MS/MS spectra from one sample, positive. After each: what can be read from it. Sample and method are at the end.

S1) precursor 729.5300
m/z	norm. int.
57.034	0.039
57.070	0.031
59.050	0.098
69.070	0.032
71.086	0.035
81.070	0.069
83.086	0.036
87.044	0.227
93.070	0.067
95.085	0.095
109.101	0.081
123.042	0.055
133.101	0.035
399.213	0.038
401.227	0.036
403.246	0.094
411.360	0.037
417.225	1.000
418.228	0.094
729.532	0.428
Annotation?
Small ions: 109.101 C8H13+, 95.085 C7H11+, 93.070 C7H9+, 87.044 C4H7O2+, 81.070 C6H9+, 59.050 C3H7O+. Formula: undetermined. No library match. RT 7.4 min.

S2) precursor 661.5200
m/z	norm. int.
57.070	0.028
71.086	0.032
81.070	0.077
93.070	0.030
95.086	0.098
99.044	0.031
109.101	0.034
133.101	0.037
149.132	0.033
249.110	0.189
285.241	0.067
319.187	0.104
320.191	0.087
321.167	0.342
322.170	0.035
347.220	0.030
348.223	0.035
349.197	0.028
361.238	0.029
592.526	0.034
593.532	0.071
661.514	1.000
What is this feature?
Small ions: 149.132 C11H17+, 109.101 C8H13+, 99.044 C5H7O2+, 95.086 C7H11+, 93.070 C7H9+, 81.070 C6H9+, 71.086 C5H11+, 57.070 C4H9+. Formula: undetermined. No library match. RT 7.4 min.

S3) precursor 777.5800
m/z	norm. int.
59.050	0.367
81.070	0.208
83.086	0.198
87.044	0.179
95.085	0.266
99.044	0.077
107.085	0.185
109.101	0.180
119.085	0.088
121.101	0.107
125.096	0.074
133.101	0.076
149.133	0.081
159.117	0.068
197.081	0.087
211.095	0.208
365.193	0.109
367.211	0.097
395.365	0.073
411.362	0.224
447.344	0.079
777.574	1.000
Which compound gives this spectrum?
Small ions: 119.085 C9H11+, 109.101 C8H13+, 107.085 C8H11+, 95.085 C7H11+, 87.044 C4H7O2+, 83.086 C6H11+, 81.070 C6H9+, 59.050 C3H7O+. Formula: undetermined. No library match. RT 7.4 min.

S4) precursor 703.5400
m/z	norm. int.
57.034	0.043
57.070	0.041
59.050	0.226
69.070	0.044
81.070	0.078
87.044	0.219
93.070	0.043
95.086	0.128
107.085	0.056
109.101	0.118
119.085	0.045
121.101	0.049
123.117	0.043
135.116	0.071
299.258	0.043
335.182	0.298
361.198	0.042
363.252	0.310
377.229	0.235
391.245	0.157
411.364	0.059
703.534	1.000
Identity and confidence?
Small ions: 119.085 C9H11+, 109.101 C8H13+, 107.085 C8H11+, 95.086 C7H11+, 87.044 C4H7O2+, 81.070 C6H9+, 69.070 C5H9+, 59.050 C3H7O+. Candidate ion formulas, none certain: C38H76N2O7P+ (score 0.18, explains 100%). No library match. RT 7.5 min.

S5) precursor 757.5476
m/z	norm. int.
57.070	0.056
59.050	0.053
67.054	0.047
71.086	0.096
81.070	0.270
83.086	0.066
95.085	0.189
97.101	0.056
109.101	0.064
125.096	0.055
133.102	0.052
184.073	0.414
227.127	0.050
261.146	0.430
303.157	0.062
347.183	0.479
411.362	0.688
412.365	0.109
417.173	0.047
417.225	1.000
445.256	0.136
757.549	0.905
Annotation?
Assigned ions: 411.362 C29H47O+, 347.183 C13H32O8P+, 184.073 C5H15NO4P+, 81.070 C6H9+. Best ion formula, uncertain: C41H78N2O8P+. Estimated probability 0.51. RT 7.4 min.

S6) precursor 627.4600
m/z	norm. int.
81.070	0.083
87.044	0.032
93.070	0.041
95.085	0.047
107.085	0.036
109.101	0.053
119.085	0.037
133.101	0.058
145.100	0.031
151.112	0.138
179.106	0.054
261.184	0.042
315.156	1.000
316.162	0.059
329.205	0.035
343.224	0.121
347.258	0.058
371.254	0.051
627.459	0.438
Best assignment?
Small ions: 151.112 C10H15O+, 109.101 C8H13+, 81.070 C6H9+. Formula: undetermined. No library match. RT 7.4 min.

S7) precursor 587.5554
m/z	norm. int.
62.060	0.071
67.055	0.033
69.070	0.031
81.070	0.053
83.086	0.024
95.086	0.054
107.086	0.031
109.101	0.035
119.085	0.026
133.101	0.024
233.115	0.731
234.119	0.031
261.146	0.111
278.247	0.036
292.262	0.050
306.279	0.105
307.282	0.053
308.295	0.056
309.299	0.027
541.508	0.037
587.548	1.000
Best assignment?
Small ions: 95.086 C7H11+, 81.070 C6H9+, 62.060 C2H8NO+. Formula: undetermined. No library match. RT 7.5 min.

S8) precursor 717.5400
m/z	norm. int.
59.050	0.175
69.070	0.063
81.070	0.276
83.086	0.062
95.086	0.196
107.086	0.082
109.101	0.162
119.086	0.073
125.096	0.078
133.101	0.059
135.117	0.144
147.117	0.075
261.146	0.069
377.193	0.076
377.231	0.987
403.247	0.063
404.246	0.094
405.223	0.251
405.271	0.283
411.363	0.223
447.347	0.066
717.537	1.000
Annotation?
Small ions: 147.117 C11H15+, 119.086 C9H11+, 109.101 C8H13+, 107.086 C8H11+, 95.086 C7H11+, 81.070 C6H9+, 69.070 C5H9+, 59.050 C3H7O+. Formula: undetermined. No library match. RT 7.4 min.

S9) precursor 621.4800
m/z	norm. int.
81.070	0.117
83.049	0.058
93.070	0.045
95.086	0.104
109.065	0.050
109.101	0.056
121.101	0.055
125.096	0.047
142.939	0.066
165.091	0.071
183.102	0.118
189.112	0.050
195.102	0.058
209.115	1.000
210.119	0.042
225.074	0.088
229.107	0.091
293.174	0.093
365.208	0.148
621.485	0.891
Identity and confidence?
Small ions: 109.101 C8H13+, 95.086 C7H11+, 83.049 C5H7O+, 81.070 C6H9+. Formula: undetermined. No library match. RT 7.5 min.

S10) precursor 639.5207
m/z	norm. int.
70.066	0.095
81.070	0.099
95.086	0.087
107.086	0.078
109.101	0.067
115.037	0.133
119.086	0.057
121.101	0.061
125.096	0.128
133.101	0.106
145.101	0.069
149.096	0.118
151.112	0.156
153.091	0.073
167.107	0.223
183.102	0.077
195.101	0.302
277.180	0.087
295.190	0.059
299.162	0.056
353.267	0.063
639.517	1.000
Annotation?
Small ions: 151.112 C10H15O+, 149.096 C10H13O+, 145.101 C11H13+, 109.101 C8H13+, 107.086 C8H11+, 95.086 C7H11+, 81.070 C6H9+, 70.066 C4H8N+. Formula: undetermined. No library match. RT 7.4 min.

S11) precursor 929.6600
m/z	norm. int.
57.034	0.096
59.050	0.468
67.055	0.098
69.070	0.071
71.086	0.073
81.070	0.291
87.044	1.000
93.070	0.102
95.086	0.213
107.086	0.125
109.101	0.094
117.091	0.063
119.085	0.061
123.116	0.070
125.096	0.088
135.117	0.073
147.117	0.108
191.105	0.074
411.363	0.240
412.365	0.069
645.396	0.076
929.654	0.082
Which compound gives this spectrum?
Small ions: 147.117 C11H15+, 107.086 C8H11+, 95.086 C7H11+, 93.070 C7H9+, 87.044 C4H7O2+, 81.070 C6H9+, 67.055 C5H7+, 59.050 C3H7O+. Formula: undetermined. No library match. RT 7.4 min.

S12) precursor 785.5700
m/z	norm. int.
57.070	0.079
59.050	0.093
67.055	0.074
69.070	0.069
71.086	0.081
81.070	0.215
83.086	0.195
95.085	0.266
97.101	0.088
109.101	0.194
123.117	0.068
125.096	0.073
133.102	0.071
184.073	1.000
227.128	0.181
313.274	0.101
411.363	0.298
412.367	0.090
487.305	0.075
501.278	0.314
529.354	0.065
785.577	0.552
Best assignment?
Small ions: 109.101 C8H13+, 97.101 C7H13+, 95.085 C7H11+, 83.086 C6H11+, 81.070 C6H9+, 71.086 C5H11+, 59.050 C3H7O+, 57.070 C4H9+. Formula: undetermined. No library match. RT 7.4 min.

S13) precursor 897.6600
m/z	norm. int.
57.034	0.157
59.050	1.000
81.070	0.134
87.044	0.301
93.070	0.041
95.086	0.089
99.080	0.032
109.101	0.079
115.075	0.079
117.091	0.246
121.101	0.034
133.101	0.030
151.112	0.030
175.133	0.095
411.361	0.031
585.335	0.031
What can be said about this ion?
Small ions: 117.091 C6H13O2+, 115.075 C6H11O2+, 109.101 C8H13+, 95.086 C7H11+, 87.044 C4H7O2+, 81.070 C6H9+, 59.050 C3H7O+, 57.034 C3H5O+. Formula: undetermined. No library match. RT 7.4 min.

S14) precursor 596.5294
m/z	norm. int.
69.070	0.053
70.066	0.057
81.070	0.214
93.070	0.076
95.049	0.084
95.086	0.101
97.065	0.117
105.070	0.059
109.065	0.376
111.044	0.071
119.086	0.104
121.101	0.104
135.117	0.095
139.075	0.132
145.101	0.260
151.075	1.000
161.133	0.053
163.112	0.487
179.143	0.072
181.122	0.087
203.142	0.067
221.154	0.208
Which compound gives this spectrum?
Small ions: 163.112 C11H15O+, 145.101 C11H13+, 119.086 C9H11+, 109.065 C7H9O+, 97.065 C6H9O+, 95.086 C7H11+, 95.049 C6H7O+, 81.070 C6H9+. Formula: undetermined. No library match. RT 7.4 min.

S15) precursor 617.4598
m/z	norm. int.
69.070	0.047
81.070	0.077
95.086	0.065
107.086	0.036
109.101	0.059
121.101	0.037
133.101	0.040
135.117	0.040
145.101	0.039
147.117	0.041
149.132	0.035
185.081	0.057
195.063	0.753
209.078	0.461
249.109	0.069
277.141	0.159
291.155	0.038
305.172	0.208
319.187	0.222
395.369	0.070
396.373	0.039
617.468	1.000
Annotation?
Small ions: 147.117 C11H15+, 145.101 C11H13+, 109.101 C8H13+, 95.086 C7H11+, 81.070 C6H9+, 69.070 C5H9+. Formula: undetermined. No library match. RT 7.4 min.

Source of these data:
Organism or sample type: Homo sapiens
Instrument: Q Exactive
Sample metadata: method: C18 positive ESI, Q Exactive; material: feces; extract: ethanol-water (9:1); clinical group: healthy
Study: Amerindians UrbanizationGradient
Accession: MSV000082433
